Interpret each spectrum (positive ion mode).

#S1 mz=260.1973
strong (>30%): 84.0809 [C5H10N+] 86.0965 [C5H12N+] 129.1022 [C6H13N2O+] 130.0863 [C6H12NO2+] 147.1128 [C6H15N2O2+] 260.1971 [C12H26N3O3+ (precursor)]
medium (5-30%): 70.0656 [C4H8N+] 120.0807 [C8H10N+] 154.0862 243.1699 [C12H23N2O3+ (loss of NH3)]
Tentatively H-Lys-Leu-OH, CC(C)CC(NC(=O)C(N)CCCCN)C(=O)O or a related isomer (C12H25N3O3, [M+H]+). RT 92 s.
Chance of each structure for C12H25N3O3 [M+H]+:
- H-Lys-Leu-OH, CC(C)CC(NC(=O)C(N)CCCCN)C(=O)O (0.54)
- Lysyl-Isoleucine, CCC(C)C(NC(=O)C(N)CCCCN)C(=O)O (0.04)
- other (0.42)

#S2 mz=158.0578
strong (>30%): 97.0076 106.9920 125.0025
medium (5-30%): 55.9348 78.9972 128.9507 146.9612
Ion formula C8H9NNaO+; adduct and structure open. Another ion of the same compound would help confirm this. Much of the strong signal is not assigned to this ion. RT 92 s.

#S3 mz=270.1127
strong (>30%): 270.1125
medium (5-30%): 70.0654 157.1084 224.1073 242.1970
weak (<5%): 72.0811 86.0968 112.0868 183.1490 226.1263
Neutral losses: CH2O2 to 224.1073. Fragments with one fitting formula: 157.1084 C6H13N4O+, 112.0868 C5H10N3+, 86.0968 C5H12N+, 72.0811 C4H10N+, 70.0654 C4H8N+. Often a marker: 86.0968 (leucine or isoleucine immonium), 70.0654 (proline immonium); isomers are possible. RT 93 s.

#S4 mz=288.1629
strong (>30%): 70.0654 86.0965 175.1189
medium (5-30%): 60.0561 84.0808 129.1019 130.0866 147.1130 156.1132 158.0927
Fragments with one fitting formula: 147.1130 C6H15N2O2+, 130.0866 C6H12NO2+, 86.0965 C5H12N+, 84.0808 C5H10N+, 70.0654 C4H8N+. Often a marker: 86.0965 (leucine or isoleucine immonium), 84.0808 (lysine or pipecolate immonium), 70.0654 (proline immonium); isomers are possible. RT 93 s.

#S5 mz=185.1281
strong (>30%): 83.0856 [C6H11+] 86.0965 [C5H12N+ (loss of C4H5NO2)] 126.0914 [C7H12NO+ (loss of C2H5NO)]
medium (5-30%): 55.0547 [C4H7+] 72.0810 [C4H10N+] 111.0437 [C6H7O2+ (loss of C3H10N2)] 137.9392 185.1283 [C9H17N2O2+ (precursor)]
weak (<5%): 93.0334 [C6H5O+ (loss of C3H12N2O)] 157.1324
C9H17N2O2+; most likely C9H16N2O2 as [M+H]+. No structure assigned. RT 93 s.
Chance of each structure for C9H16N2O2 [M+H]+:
- N-[3-(2-oxopyrrolidin-1-yl)propyl]acetamide, CC(=O)NCCCN1CCCC1=O (0.12)
- N-(4-acetamidobutyl)prop-2-enamide, C=CC(=O)NCCCCNC(C)=O (in silico) (0.03)
- other (0.85)

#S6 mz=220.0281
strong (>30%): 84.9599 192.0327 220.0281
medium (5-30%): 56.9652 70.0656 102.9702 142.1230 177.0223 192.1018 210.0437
Likely calcium adduct ion: CaC9H10NO3+. RT 94 s.

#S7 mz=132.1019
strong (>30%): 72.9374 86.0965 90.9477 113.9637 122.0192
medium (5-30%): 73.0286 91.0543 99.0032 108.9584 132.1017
Ion formula C6H14NO2+; adduct and structure open. Much of the strong signal is not assigned to this ion. RT 99 s.

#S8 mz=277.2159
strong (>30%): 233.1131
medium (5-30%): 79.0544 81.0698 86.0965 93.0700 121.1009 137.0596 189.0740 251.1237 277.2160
Ion formula C18H29O2+; adduct and structure open. This scan alone may not settle the call. Much of the strong signal is not assigned to this ion. RT 102 s.

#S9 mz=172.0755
strong (>30%): 112.1120 144.0809 [C10H10N+ (loss of CO)] 172.0757 [C11H10NO+ (precursor)]
medium (5-30%): 84.0810 98.0599 129.0699 [C10H9+ (loss of HNCO)] 144.0656 145.0652 [C10H9O+ (loss of HCN)] 148.9770 154.0652 [C11H8N+ (loss of H2O)]
C11H10NO+; most likely C11H9NO as [M+H]+. No structure assigned. RT 104 s.

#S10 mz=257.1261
strong (>30%): 140.0681 [C5H11NNaO2+] 257.1260 [C13H18N2NaO2+ (precursor)]
medium (5-30%): 84.0807 [C5H10N+] 86.9849 [C4NaO+]
weak (<5%): 69.0920
Tentative composition C13H18N2NaO2+. Another ion of the same compound would help confirm this. RT 105 s.

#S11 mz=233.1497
strong (>30%): 74.0603 [C3H8NO+] 86.0965 [C5H12N+] 120.0808 [C8H10N+] 137.0459
medium (5-30%): 84.0808 [C5H10N+] 84.9599 129.1020 [C6H13N2O+] 146.1174 [C7H16NO2+ (loss of C3H5NO2)] 173.1292 [C8H17N2O2+ (loss of C2H4O2)] 176.9378
C10H21N2O4+; most likely C10H20N2O4 as [M+H]+. No structure assigned. RT 108 s.

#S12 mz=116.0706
strong (>30%): 70.0655 [C4H8N+ pyrrolinium (proline/pyrrolidine immonium)]
medium (5-30%): 74.9379 92.9481 116.0706 [C5H10NO2+ (precursor)]
Likely Proline, O=C(O)C1CCCN1 (C5H9NO2, [M+H]+). RT 109 s.
Chance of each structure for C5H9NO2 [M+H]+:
- Proline, O=C(O)C1CCCN1 (0.80)
- other (0.20)

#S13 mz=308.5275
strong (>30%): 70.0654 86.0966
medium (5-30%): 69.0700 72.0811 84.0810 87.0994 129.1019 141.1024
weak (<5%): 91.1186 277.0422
Fragments with one fitting formula: 86.0966 C5H12N+, 84.0810 C5H10N+, 72.0811 C4H10N+, 70.0654 C4H8N+, 69.0700 C5H9+. Often a marker: 86.0966 (leucine or isoleucine immonium), 84.0810 (lysine or pipecolate immonium), 70.0654 (proline immonium); isomers are possible. RT 111 s.

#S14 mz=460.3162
strong (>30%): 274.1800 [C17H24NO2+]
medium (5-30%): 69.0521 72.0813 [C4H10N+] 84.0811 [C5H10N+] 86.0966 [C5H12N+] 129.1019 [C6H13N2O+] 165.0449 256.1694 [C17H22NO+] 291.2061 [C17H27N2O2+] 395.9439
Tentative composition C26H42N3O4+. RT 112 s.

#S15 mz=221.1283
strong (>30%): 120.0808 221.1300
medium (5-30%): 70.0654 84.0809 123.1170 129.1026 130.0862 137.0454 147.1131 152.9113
Formula candidates: C12H17N2O2+ (76% of fragment height). Under C12H17N2O2+: assigned ions: 130.0862 C6H12NO2+, 129.1026 C6H13N2O+, 123.1170 C9H15+, 120.0808 C8H10N+, 84.0809 C5H10N+, 70.0654 C4H8N+. RT 112 s.

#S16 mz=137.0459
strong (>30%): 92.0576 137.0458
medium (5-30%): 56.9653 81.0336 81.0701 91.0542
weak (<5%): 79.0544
C5H5N4O+; most likely C5H4N4O as [M+H]+. No structure assigned. Much of the strong signal is not assigned to this ion. RT 112 s.

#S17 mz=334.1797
strong (>30%): 86.0965 [C5H12N+] 157.1336 [C8H17N2O+]
medium (5-30%): 70.0655 [C4H8N+] 84.0810 [C5H10N+] 104.0523 [C4H10NS+] 120.0810 [C8H10N+] 150.0588 [C5H12NO2S+] 185.1280 [C9H17N2O2+] 232.1538 [C11H22NO4+] 302.1959
Tentatively Ala-Leu-Met, CSCCC(NC(=O)C(CC(C)C)NC(=O)C(C)N)C(=O)O or a related isomer (C14H27N3O4S, [M+H]+). RT 116 s.
Chance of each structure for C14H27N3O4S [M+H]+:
- Ala-Leu-Met, CSCCC(NC(=O)C(CC(C)C)NC(=O)C(C)N)C(=O)O (0.20)
- Ala-Ile-Met, CCC(C)C(NC(=O)C(C)N)C(=O)NC(CCSC)C(=O)O (0.12)
- other (0.68)

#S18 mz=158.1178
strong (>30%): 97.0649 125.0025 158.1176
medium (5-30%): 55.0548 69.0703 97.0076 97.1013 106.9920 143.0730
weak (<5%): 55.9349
Ion formula C8H16NO2+; adduct and structure open. This scan alone may not settle the call. RT 118 s.

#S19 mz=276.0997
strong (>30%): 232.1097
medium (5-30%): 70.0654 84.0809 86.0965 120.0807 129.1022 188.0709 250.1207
Neutral losses: CO2 to 232.1097. Formula candidates: C11H19NO5P+ (72% of fragment height). Top candidate: [M+H]+ of C11H18NO5P. Under C11H19NO5P+: assigned ions: 232.1097 C10H19NO3P+, 188.0709 C11H10NO2+, 120.0807 C8H10N+, 86.0965 C5H12N+, 84.0809 C5H10N+, 70.0654 C4H8N+. RT 119 s.

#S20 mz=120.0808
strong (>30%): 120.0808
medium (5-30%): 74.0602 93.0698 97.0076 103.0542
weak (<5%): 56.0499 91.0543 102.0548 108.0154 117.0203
Ion formula C8H10N+; adduct and structure open. RT 119 s.

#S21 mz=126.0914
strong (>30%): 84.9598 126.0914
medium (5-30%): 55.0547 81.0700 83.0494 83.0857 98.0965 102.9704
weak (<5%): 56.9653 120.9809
C7H12NO+; most likely C7H11NO as [M+H]+. No structure assigned. RT 120 s.

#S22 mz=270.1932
strong (>30%): 70.0654 [C4H8N+] 86.0966 [C5H12N+] 112.0870 [C5H10N3+] 157.1084 [C6H13N4O+] 183.1497 [C10H19N2O+ (loss of C2H5N3O)] 242.1978 [C11H24N5O+ (loss of CO)] 270.1932 [C12H24N5O2+ (precursor)]
medium (5-30%): 110.0713 [C5H8N3+] 176.0562 225.1713 [C11H21N4O+ (loss of CH3NO)]
Tentative composition C12H24N5O2+. RT 122 s.

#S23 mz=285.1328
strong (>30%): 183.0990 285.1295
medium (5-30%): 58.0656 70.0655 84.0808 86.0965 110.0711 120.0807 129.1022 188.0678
Fragments with one fitting formula: 129.1022 C6H13N2O+, 120.0807 C8H10N+, 110.0711 C5H8N3+, 86.0965 C5H12N+, 84.0808 C5H10N+, 70.0655 C4H8N+, 58.0656 C3H8N+. Often a marker: 120.0807 (phenylalanine immonium), 110.0711 (histidine immonium), 86.0965 (leucine or isoleucine immonium); isomers are possible. RT 124 s.

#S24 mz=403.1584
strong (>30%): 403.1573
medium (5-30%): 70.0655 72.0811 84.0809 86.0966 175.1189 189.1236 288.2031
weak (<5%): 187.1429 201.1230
Fragments with one fitting formula: 86.0966 C5H12N+, 84.0809 C5H10N+, 72.0811 C4H10N+, 70.0655 C4H8N+. Often a marker: 86.0966 (leucine or isoleucine immonium), 84.0809 (lysine or pipecolate immonium), 70.0655 (proline immonium); isomers are possible. RT 125 s.

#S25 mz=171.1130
strong (>30%): 72.0811 [C4H10N+ (loss of C4H5NO2)] 86.0966 [C5H12N+ (loss of C3H3NO2)] 143.1178 [C7H15N2O+ (loss of CO)]
medium (5-30%): 75.0554 [C2H7N2O+ (loss of C6H8O)] 111.1002 139.0948
weak (<5%): 111.0637 153.0123
Ion formula C8H15N2O2+; adduct and structure open. This scan alone may not settle the call. RT 129 s.

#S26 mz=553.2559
strong (>30%): 110.0713 [C5H8N3+]
medium (5-30%): 86.0967 [C5H12N+] 129.1018 [C6H13N2O+] 138.0663 [C6H8N3O+] 155.0926 [C6H11N4O+] 249.0986 [C11H13N4O3+] 266.1255 [C11H16N5O3+] 285.1549 [C12H21N4O4+] 288.1072 422.2147 [C18H28N7O5+]
Tentative composition C23H37N8O6S+. RT 129 s.

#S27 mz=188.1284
strong (>30%): 74.0604 [C3H8NO+] 110.0964 [C7H12N+ (loss of C2H6O3)] 128.1434 138.0913 [C8H12NO+ (loss of CH6O2)] 146.0600 156.1017 [C8H14NO2+ (loss of CH4O)] 170.1175 [C9H16NO2+ (loss of H2O)]
medium (5-30%): 110.0604 [C6H8NO+ (loss of C3H10O2)] 118.0650 [C8H8N+ (loss of CH10O3)] 188.1274 [C9H18NO3+ (precursor)]
C9H18NO3+; most likely C9H17NO3 as [M+H]+. No structure assigned. RT 129 s.

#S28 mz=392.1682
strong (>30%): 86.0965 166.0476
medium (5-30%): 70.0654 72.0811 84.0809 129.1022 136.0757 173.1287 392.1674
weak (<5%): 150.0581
Fragments with one fitting formula: 173.1287 C8H17N2O2+, 136.0757 C8H10NO+, 129.1022 C6H13N2O+, 86.0965 C5H12N+, 84.0809 C5H10N+, 72.0811 C4H10N+, 70.0654 C4H8N+. Often a marker: 86.0965 (leucine or isoleucine immonium); isomers are possible. RT 130 s.

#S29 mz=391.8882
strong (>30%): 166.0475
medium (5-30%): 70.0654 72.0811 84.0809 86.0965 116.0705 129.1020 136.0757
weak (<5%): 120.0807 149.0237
Fragments with one fitting formula: 136.0757 C8H10NO+, 129.1020 C6H13N2O+, 116.0705 C5H10NO2+, 86.0965 C5H12N+, 84.0809 C5H10N+, 72.0811 C4H10N+, 70.0654 C4H8N+. Often a marker: 86.0965 (leucine or isoleucine immonium); isomers are possible. RT 133 s.

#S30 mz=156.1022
strong (>30%): 156.1019 [C8H14NO2+ (precursor)]
medium (5-30%): 69.0702 [C5H9+ (loss of C3H5NO2)] 95.0856 [C7H11+ (loss of CH3NO2)] 97.0647 [C6H9O+ (loss of C2H5NO)] 110.0713 110.0963 [C7H12N+ (loss of CH2O2)] 111.0803 [C7H11O+ (loss of CH3NO)] 126.0913 [C7H12NO+ (loss of CH2O)] 138.0913 [C8H12NO+ (loss of H2O)] 139.0753 [C8H11O2+ (loss of NH3)]
Ion formula C8H14NO2+; adduct and structure open. RT 136 s.

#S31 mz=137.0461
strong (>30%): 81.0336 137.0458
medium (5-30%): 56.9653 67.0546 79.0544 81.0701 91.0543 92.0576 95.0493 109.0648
Ion formula C5H5N4O+; adduct and structure open. RT 136 s.

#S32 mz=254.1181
strong (>30%): 120.0807 [C8H10N+] 254.1174 [C16H16NO2+ (precursor)]
medium (5-30%): 70.0654 [C4H8N+] 72.0810 [C4H10N+] 84.0808 [C5H10N+] 86.0965 129.1023 147.1128 175.1183 208.1122 [C15H14N+ (loss of CH2O2)]
Tentative composition C16H16NO2+. RT 138 s.

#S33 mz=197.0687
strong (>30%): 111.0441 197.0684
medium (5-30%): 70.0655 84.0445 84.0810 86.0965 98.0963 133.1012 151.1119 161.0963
Ion formula C10H10N2NaO+; adduct and structure open. Another ion of the same compound would help confirm this. RT 139 s.

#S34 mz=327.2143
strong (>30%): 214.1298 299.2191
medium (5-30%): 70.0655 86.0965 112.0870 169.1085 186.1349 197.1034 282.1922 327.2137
Neutral losses: CO to 299.2191. Formula candidates: C14H27N6O3+ (97% of fragment height). Top candidate: [M+H]+ of C14H26N6O3. Under C14H27N6O3+: main product ions: 299.2191 C13H27N6O2+, 282.1922 C13H24N5O2+, 214.1298 C8H16N5O2+, 197.1034 C8H13N4O2+, 186.1349 C7H16N5O+, 169.1085 C7H13N4O+, 112.0870 C5H10N3+, 86.0965 C5H12N+, 70.0655 C4H8N+. RT 140 s.

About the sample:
Source given for the study: environmental samples
MS platform: Q Exactive
Study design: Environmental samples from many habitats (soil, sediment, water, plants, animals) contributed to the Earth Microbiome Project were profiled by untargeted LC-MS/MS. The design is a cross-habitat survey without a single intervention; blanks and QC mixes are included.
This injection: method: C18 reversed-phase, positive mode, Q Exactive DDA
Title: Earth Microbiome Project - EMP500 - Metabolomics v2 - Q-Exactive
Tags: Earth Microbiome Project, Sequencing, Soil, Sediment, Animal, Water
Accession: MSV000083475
